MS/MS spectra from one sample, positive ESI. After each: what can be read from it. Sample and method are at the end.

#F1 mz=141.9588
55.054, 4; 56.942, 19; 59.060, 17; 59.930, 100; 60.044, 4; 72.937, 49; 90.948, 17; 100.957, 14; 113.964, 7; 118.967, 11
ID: Likely inorganic or metal-containing ion. (p = 0.80). Retention 6.3 min.

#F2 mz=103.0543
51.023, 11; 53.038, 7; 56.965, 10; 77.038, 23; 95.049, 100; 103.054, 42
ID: Composition C8H7+; not identified further. Much of the strong signal is not assigned to this ion. Retention 6.3 min.

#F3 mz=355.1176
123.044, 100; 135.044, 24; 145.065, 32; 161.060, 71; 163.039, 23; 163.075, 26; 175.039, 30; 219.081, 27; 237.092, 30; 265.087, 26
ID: Likely formula C20H18O6 ([M+H]+, ion C20H19O6+). A better scan would help confirm this. (p = 0.77). Retention 6.4 min.
Peak formulas, by exact mass: 265.087 C17H13O3+ (loss of C3H6O3) | 219.081 C16H11O+ | 175.039 C10H7O3+ | 163.075 C10H11O2+ | 163.039 C9H7O3+ | 161.060 C10H9O2+ | 145.065 C10H9O+ | 135.044 C8H7O2+ | 123.044 C7H7O2+

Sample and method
Organism or sample type: Piper
Acquired on: Orbitrap ID-X
Preparation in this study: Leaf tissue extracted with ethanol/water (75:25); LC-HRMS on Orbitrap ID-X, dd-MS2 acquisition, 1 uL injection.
Extract: ethanol/water 75:25
Material: leaf
Method: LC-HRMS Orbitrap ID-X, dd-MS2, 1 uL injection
Project: Piper Plants LC-HRMS Screening
